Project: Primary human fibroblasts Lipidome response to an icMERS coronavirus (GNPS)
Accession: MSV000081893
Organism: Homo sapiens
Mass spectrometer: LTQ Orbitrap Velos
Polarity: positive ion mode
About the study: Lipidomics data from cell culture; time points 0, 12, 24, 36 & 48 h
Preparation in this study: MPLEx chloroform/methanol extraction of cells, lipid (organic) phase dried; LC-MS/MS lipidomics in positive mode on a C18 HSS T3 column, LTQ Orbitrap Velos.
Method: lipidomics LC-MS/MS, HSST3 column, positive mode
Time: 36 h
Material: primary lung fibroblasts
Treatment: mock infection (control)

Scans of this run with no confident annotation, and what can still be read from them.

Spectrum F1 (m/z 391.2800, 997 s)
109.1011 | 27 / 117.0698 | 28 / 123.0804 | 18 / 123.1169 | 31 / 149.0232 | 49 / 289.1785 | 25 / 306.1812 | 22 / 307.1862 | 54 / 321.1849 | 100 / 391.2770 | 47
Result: Small ions: 123.1169 C9H15+, 117.0698 C9H9+, 109.1011 C8H13+.

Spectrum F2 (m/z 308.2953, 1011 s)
95.0855 | 17 "C7H11+" / 97.1012 | 10 "C7H13+" / 109.1011 | 17 "C8H13+ (C12H25NO lost)" / 121.1011 | 8 "C9H13+ (C11H25NO lost)" / 123.1167 | 13 "C9H15+ (C11H23NO lost)" / 128.1069 | 9 "C7H14NO+ (C13H24 lost)" / 137.1323 | 8 "C10H17+ (C10H21NO lost)" / 273.2574 | 55 "C20H33+ (H2O + NH3 lost)" / 291.2680 | 80 "C20H35O+ (NH3 lost)" / 308.2941 | 100 "C20H38NO+ (precursor)"
Result: Likely the lipid FA 20:2 amide (C20H37NO, [M+H]+).

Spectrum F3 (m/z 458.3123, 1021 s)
103.0390 | 100 "C4H7O3+" / 121.0647 | 28 "C8H9O+" / 133.0858 | 15 / 165.0908 | 40 "C10H13O2+" / 209.1169 | 11 "C12H17O3+" / 233.1897 | 8 "C16H25O+" / 277.2161 | 15 "C18H29O2+ (C6H15NO5 lost)" / 291.2316 | 6 "C19H31O2+ (C5H13NO5 lost)" / 315.1799 | 14 "C16H27O6+ (C8H17NO lost)" / 329.1593 | 10 "C16H25O7+ (C8H19N lost)"
Result: C24H44NO7+; most likely C24H40O7 as [M+NH4]+. No structure assigned. Likely class: Benzene and substituted derivatives.
Candidates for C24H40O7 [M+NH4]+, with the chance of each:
- CCCCCC(C)(C)c1ccc(OCCOCCOCCOCCOCC(=O)O)cc1 0.20
- CC(C)(C)CC(C)(C)c1ccc(OCCOCCOCCOCCOCC(=O)O)cc1 (in silico) 0.16
- none of these 0.64

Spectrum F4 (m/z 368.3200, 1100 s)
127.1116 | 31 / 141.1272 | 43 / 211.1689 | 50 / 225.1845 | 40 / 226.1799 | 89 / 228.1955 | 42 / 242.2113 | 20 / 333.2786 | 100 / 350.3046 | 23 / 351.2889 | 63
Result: No annotation.

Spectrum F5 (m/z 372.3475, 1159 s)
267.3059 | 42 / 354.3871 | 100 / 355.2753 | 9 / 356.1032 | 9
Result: Tentative composition C22H46NO3+.

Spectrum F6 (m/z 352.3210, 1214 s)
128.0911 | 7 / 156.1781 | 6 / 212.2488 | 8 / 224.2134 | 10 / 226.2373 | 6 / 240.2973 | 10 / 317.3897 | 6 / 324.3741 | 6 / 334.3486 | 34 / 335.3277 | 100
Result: Tentative composition C22H42NO2+. Some main peaks are unassigned, so the spectrum may be mixed.

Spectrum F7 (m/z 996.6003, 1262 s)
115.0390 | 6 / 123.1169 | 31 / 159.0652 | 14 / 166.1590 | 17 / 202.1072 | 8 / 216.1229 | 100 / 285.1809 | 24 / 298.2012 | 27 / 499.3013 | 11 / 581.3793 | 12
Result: Small ions: 166.1590 C11H20N+, 123.1169 C9H15+, 115.0390 C5H7O3+.

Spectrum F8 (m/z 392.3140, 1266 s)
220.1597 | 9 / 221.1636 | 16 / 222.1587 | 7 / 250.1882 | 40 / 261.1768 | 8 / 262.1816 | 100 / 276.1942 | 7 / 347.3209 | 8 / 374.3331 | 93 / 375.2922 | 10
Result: Composition C22H43NNaO3+; not identified further. Another ion of the same compound would help confirm this. Some main peaks are unassigned, so the spectrum may be mixed.

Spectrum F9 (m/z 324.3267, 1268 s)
95.0857 | 8 "C7H11+" / 97.1013 | 10 "C7H13+" / 109.1013 | 7 "C8H13+" / 111.1170 | 8 "C8H15+" / 123.1169 | 7 "C9H15+" / 135.1168 | 8 "C10H15+ (C11H27NO lost)" / 149.1325 | 7 "C11H17+ (C10H25NO lost)" / 289.2891 | 20 "C21H37+ (H2O + NH3 lost)" / 307.2998 | 20 "C21H39O+ (NH3 lost)" / 324.3261 | 100 "C21H42NO+ (precursor)"
Result: C21H42NO+; most likely C21H41NO as [M+H]+. No structure assigned. Likely class: Fatty Acyls.

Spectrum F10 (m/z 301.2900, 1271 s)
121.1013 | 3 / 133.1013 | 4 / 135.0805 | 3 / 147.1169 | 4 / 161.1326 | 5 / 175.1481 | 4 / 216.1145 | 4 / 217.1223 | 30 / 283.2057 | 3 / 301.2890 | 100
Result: Small ions: 161.1326 C12H17+, 147.1169 C11H15+, 133.1013 C10H13+, 121.1013 C9H13+.

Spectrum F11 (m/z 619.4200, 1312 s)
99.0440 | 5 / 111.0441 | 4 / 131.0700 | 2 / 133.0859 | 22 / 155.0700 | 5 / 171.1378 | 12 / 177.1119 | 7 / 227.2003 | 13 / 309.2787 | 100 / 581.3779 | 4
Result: Formula candidates: C36H59O8+, score 0.55. Top candidate: [M+H]+ of C36H58O8. Under C36H59O8+: assigned ions: 309.2787 C20H37O2+, 227.2003 C14H27O2+, 171.1378 C10H19O2+, 155.0700 C8H11O3+, 99.0440 C5H7O2+.

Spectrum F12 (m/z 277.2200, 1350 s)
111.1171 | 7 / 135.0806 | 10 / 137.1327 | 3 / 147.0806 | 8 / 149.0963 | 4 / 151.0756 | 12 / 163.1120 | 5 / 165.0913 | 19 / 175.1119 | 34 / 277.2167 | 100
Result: Unassigned.

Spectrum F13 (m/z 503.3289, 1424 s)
251.0467 | 100 "C12H12O4P+" / 377.1877 | 52 "C21H30O4P+ (C9H18 lost)" / 391.2688 | 5
Result: Tentatively bis(4-nonylphenyl) hydrogen phosphate, CCCCCCCCCc1ccc(OP(=O)(O)Oc2ccc(CCCCCCCCC)cc2)cc1 (C30H47O4P, [M+H]+). Likely class: Organic phosphoric acids and derivatives.
Candidates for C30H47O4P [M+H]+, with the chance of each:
- bis(4-nonylphenyl) hydrogen phosphate, CCCCCCCCCc1ccc(OP(=O)(O)Oc2ccc(CCCCCCCCC)cc2)cc1 0.53
- dinonyl (2-phenylphenyl) phosphate, CCCCCCCCCOP(=O)(OCCCCCCCCC)Oc1ccccc1-c1ccccc1 0.05
- 2-heptylundecyl diphenyl phosphate, CCCCCCCCCC(CCCCCCC)COP(=O)(Oc1ccccc1)Oc1ccccc1 0.03
- none of these 0.39

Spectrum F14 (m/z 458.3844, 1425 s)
145.0495 | 10 "C6H9O4+" / 314.3415 | 3 "C20H44NO+ (C6H8O4 lost)" / 340.3573 | 24 "C22H46NO+ (C4H6O4 lost)" / 358.3673 | 1 / 440.3736 | 1 "C26H50NO4+ (H2O lost)" / 458.3835 | 100 "C26H52NO5+ (precursor)"
Result: Tentative composition C26H52NO5+.

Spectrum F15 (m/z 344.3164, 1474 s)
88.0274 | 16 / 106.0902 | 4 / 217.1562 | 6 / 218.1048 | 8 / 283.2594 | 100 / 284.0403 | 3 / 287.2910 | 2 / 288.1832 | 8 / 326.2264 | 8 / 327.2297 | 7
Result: Tentative composition C20H42NO3+. Some main peaks are unassigned, so the spectrum may be mixed.
